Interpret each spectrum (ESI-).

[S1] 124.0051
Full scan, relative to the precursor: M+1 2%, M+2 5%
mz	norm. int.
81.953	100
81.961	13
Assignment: Reads as inorganic or metal-containing ion. Eluted at 336 s. Energy setting: 77.

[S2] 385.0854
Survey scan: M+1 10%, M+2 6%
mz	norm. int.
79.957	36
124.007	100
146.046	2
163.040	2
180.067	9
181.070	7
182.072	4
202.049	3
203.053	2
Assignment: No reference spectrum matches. No confident formula. Eluted at 340 s. Energy setting: 77.

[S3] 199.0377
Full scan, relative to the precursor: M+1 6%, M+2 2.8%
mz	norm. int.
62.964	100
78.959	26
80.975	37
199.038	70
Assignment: Tentative composition C5H12O6P-. Eluted at 344 s. Energy setting: 77.
Peak assignments: 78.959 O3P-; 80.975 H2O3P-; 199.038 C5H12O6P- (precursor)
Candidates for C5H13O6P [M-H]-, with the chance of each: OCC(CO)(CO)COP(O)O: 0.24; something else: 0.76

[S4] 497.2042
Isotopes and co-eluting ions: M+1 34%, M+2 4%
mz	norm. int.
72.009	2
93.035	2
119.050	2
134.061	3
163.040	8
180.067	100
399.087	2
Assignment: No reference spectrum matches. Candidate ion formulas, none certain: C25H29N4O7-, score 0.57. Top candidate: [M-H]- of C25H30N4O7. Assuming C25H29N4O7-: main product ions: 180.067 C9H10NO3-, 163.040 C9H7O3-. Eluted at 341 s. Energy setting: 77.

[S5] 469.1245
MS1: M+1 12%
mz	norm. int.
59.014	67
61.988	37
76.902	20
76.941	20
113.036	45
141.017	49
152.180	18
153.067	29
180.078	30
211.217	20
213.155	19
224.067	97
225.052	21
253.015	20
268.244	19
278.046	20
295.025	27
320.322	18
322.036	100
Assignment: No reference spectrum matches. Candidate ion formulas, none certain: C15H25N4O11S-, score 0.18. Small ions: 153.067 C7H9N2O2-, 113.036 C4H5N2O2-, 59.014 C2H3O2-. Eluted at 346 s. Energy setting: 77.

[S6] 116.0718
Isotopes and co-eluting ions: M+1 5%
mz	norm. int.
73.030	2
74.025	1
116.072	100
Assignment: Likely formula C5H11NO2 ([M-H]-, ion C5H10NO2-). Likely class: Carboxylic acids and derivatives. Eluted at 338 s. Energy setting: 77.
Peak assignments: 73.030 C3H5O2- (C2H5N lost); 74.025 C2H4NO2- (C3H6 lost); 116.072 C5H10NO2- (precursor)
Candidates for C5H11NO2 [M-H]-, with the chance of each: VALINE, CC(C)C(N)C(=O)O: 0.47; 3-amino-2-methylbutanoic acid, CC(N)C(C)C(=O)O: 0.07; 2-(propan-2-ylamino)acetic acid, CC(C)NCC(=O)O: 0.04; something else: 0.42

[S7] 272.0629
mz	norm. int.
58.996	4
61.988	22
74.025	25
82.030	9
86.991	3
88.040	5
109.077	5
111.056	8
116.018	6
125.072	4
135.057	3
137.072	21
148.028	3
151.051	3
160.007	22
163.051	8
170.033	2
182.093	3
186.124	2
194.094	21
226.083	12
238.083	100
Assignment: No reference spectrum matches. No confident formula. Small ions: 74.025 C2H4NO2-. Possible markers: 74.025 (glycinate). The spectrum may be mixed. Eluted at 323 s. Energy setting: 77.

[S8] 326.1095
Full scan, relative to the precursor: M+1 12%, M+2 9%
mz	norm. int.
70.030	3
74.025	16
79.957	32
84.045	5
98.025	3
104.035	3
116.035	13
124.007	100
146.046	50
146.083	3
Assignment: Tentative composition C11H20NO10-. Another ion of the same compound would help confirm this. Much of the strong signal is not assigned to this ion. Eluted at 339 s. Energy setting: 77.

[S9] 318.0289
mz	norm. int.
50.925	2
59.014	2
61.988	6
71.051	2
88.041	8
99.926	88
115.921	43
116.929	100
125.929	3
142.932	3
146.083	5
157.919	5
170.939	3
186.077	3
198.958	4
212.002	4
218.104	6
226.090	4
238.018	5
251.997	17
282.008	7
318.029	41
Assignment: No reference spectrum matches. No confident formula. Small ions: 88.041 C3H6NO2-. Eluted at 311 s. Energy setting: 77.

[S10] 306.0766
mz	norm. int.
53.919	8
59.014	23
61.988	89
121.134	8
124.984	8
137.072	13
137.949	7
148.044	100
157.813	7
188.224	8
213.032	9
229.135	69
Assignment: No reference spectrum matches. No confident formula. Small ions: 137.072 C7H9N2O-, 59.014 C2H3O2-. Eluted at 321 s. Energy setting: 77.

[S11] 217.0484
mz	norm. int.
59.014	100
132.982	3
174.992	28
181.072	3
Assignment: [M+Cl]- of C6H14O6; probably Mannitol, OCC(O)C(O)C(O)C(O)CO or a near isomer. Likely class: Organooxygen compounds. The spectrum may be mixed. Eluted at 334 s. Energy setting: 77.
Peak assignments: 59.014 C2H3O2-
Candidates for C6H14O6 [M+Cl]-, with the chance of each: Mannitol, OCC(O)C(O)C(O)C(O)CO: 0.78; 2-(hydroxymethyl)pentane-1,2,3,4,5-pentol, OCC(O)C(O)C(O)(CO)CO: 0.04; something else: 0.18

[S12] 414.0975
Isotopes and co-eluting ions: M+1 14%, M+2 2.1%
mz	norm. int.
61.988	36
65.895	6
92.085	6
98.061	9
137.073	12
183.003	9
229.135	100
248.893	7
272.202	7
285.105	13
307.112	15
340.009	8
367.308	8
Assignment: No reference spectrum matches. Candidate ion formulas, none certain: C16H20N3O8S-, score 0.78. Assuming C16H20N3O8S-: assigned ions: 307.112 C15H19N2O3S-, 229.135 C14H17N2O-, 137.073 C7H9N2O-, 98.061 C5H8NO-. Eluted at 332 s. Energy setting: 77.

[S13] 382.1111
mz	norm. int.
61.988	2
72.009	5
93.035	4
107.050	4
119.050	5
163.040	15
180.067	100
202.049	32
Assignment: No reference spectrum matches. Candidate ion formulas, none certain: C13H24N3O6S2-, score 0.21. Precursor loses C6H12O6 to 202.049. Eluted at 341 s. Energy setting: 77.

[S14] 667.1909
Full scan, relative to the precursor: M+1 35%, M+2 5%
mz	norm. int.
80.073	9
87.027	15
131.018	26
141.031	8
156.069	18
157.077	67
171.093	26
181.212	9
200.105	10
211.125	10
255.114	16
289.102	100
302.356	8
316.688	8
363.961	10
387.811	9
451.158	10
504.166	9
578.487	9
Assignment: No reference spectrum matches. Candidate ion formulas, none certain: C40H31N2O6S-, score 0.23. Small ions: 171.093 C11H11N2-, 157.077 C10H9N2-. Eluted at 326 s. Energy setting: 77.

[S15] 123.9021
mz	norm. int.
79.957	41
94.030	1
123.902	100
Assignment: Reads as inorganic or metal-containing ion. This scan alone may not settle the call. Eluted at 332 s. Energy setting: 77.

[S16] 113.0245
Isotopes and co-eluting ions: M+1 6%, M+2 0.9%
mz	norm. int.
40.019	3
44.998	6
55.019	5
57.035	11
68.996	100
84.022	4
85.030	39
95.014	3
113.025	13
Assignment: Likely formula C5H6O3 ([M-H]-, ion C5H5O3-). Much of the strong signal is not assigned to this ion. Eluted at 347 s. Energy setting: 77.

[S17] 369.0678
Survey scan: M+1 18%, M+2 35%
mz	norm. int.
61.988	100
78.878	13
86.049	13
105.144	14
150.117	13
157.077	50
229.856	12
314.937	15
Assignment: Tentative composition C16H18ClN2O4S-. Another ion of the same compound would help confirm this. Eluted at 327 s. Energy setting: 77.
Peak assignments: 150.117 C9H14N2-•; 157.077 C10H9N2-

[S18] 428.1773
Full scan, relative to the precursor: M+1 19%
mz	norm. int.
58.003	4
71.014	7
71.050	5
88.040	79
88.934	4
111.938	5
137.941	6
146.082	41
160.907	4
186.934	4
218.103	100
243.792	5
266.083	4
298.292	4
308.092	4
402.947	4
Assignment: Likely formula C15H29NO10 ([M+HCOO]-, ion C16H30NO12-). Eluted at 312 s. Energy setting: 77.
Peak assignments: 71.014 C3H3O2-; 71.050 C4H7O-; 88.040 C3H6NO2-; 146.082 C6H12NO3-; 218.103 C9H16NO5-
Candidates for C15H29NO10 [M+HCOO]-, with the chance of each: CC(C)(CO)C(O)C(=O)NCCC(=O)OCC(O)C(O)C(O)C(O)CO (in silico): 0.21; something else: 0.79

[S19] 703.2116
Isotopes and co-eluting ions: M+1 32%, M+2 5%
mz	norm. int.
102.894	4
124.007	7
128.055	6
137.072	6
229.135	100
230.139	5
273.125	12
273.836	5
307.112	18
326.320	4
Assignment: Tentative composition C32H39N4O10S2-. Eluted at 332 s. Energy setting: 77.
Peak assignments: 124.007 C2H6NO3S-; 128.055 C6H10NS-; 137.072 C7H9N2O-; 229.135 C14H17N2O-; 273.125 C15H17N2O3-
Candidates for C16H20N2O5S [2M-H]-, with the chance of each: Benzylpenicilloic acid, CC1(C)SC(C(NC(=O)Cc2ccccc2)C(=O)O)NC1C(=O)O: 0.30; something else: 0.70

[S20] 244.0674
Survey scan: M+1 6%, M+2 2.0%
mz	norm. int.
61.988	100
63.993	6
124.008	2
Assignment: Tentative composition C6H14NO9-. Eluted at 334 s. Energy setting: 77.

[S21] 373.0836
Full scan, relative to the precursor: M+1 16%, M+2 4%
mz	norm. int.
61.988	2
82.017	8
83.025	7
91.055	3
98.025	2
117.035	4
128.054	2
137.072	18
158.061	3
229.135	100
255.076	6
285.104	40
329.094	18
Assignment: Likely formula C16H20N2O5S ([M+Na-2H]-, ion C16H18N2NaO5S-). Another ion of the same compound would help confirm this. Eluted at 332 s. Energy setting: 77.
Peak assignments: 83.025 C3H3N2O-; 137.072 C7H9N2O-; 229.135 C14H17N2O-; 255.076 C12H12N2NaO3-; 285.104 C14H18N2NaOS- (C2O4 lost); 329.094 C15H18N2NaO3S- (CO2 lost)

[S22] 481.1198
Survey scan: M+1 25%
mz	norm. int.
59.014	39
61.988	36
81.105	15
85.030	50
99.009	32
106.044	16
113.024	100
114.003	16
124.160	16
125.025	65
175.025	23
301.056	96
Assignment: Tentative composition C18H25O15-. Eluted at 347 s. Energy setting: 77.
Peak assignments: 59.014 C2H3O2-; 85.030 C4H5O2-; 99.009 C4H3O3-; 113.024 C5H5O3-; 125.025 C6H5O3-; 175.025 C6H7O6-; 301.056 C12H13O9-

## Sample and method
Organism: Mus musculus
Instrument: Thermo orbitrap exploris 240
Study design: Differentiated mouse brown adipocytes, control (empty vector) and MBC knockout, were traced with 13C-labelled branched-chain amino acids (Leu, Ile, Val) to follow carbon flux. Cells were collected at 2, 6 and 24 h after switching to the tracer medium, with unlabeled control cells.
This injection: material: differentiated brown adipocytes; genotype: control (empty vector); treatment: unlabeled BCAA; chromatography: HILIC; ACQUITY UPLC BEH Amide (100 × 2.1mm, 1.7um)
Title: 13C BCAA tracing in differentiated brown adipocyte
